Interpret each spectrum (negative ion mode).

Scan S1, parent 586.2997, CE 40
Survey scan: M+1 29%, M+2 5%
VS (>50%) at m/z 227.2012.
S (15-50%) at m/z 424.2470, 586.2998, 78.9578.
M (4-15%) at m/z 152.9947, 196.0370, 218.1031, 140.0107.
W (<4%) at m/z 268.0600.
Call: Tentative composition C25H49NO12P-. Class: Glycerophospholipids. Retention 8.4 min.
Peak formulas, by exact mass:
- 78.9578 O3P-
- 140.0107 C2H7NO4P-
- 152.9947 C3H6O5P-
- 196.0370 C5H11NO5P-
- 218.1031 C9H16NO5-
- 227.2012 C14H27O2-
- 424.2470 C19H39NO7P-
- 586.2998 precursor
Ranked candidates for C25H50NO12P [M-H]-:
- 0.10 CCCCCCCCCCCCCC(=O)OCC(O)COP(=O)(O)OCCNCC1(O)OCC(O)C(O)C1O (in silico)
- 0.90 none of these

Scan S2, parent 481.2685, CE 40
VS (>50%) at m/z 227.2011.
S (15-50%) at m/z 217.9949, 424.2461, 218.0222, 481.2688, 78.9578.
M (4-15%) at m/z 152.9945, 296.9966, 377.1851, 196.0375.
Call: Ion C21H42N2O8P-, likely [M-H]- of C21H43N2O8P; structure open. The spectrum may be mixed. Retention 8.4 min.
Peak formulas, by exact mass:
- 78.9578 O3P-
- 196.0375 C5H11NO5P-
- 227.2011 C14H27O2-
- 377.1851 C16H30N2O6P-
- 424.2461 C19H39NO7P- (C2H3NO lost)
- 481.2688 precursor
Ranked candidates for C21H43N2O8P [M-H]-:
- 0.13 CCCCCCCCCCCCCC(=O)OCC(COP(=O)(O)OCCN)OC(=O)NC (in silico)
- 0.07 CCCCCCCCCCCCCC(=O)OCC(COP(=O)(O)OCCN)OC(=O)CN (in silico)
- 0.80 none of these

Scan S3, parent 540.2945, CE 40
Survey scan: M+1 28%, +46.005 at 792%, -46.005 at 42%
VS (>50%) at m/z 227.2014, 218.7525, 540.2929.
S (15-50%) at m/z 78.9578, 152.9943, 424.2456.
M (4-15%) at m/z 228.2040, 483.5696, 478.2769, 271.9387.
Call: Tentative composition C24H47NO10P-. Class: Glycerophospholipids. This ion alone may not settle the call. Retention 8.4 min.
Peak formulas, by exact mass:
- 78.9578 O3P-
- 152.9943 C3H6O5P-
- 227.2014 C14H27O2-
- 424.2456 C19H39NO7P-
- 540.2929 precursor

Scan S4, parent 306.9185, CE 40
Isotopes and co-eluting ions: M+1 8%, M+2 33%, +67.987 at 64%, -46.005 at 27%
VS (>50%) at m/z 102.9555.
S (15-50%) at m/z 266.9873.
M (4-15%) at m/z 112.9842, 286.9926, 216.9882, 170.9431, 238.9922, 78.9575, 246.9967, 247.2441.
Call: Likely inorganic or metal-containing ion. Retention 8.4 min.

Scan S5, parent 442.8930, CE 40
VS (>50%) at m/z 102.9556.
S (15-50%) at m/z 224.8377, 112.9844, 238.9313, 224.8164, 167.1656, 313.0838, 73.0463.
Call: Likely inorganic or metal-containing ion. The spectrum may be mixed. Retention 8.4 min.

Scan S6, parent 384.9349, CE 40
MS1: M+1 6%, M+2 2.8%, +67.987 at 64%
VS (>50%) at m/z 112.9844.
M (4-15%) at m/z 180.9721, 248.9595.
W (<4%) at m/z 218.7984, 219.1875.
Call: Likely salt cluster ion: C6O6F9Na2-. Retention 8.4 min.

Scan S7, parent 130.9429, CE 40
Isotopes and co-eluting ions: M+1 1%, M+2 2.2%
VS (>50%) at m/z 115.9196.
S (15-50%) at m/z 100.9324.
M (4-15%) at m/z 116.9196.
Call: Likely inorganic or metal-containing ion. Retention 8.5 min.

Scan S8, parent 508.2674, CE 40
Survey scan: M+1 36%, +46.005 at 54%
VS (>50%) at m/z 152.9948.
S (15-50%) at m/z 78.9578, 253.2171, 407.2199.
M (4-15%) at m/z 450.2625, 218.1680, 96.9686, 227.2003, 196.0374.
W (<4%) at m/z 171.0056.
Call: Likely the lipid LPS 17:1 (C23H44NO9P, [M-H]-). Retention 8.5 min.
Peak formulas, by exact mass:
- 78.9578 O3P-
- 96.9686 H2O4P-
- 152.9948 C3H6O5P-
- 196.0374 C5H11NO5P-
- 227.2003 C14H27O2-
- 253.2171 C16H29O2-
- 407.2199 C19H36O7P-
- 450.2625 C21H41NO7P- (C2H2O2 lost)

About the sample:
Sample origin: Edwardsiella tarda
Mass spectrometer: Agilent 6470A
Treatment: exogenous L-arginine
Time: 5 h
Medium: M9 minimal medium
Strain: ATCC 15947
Material: Bacterial cells
Run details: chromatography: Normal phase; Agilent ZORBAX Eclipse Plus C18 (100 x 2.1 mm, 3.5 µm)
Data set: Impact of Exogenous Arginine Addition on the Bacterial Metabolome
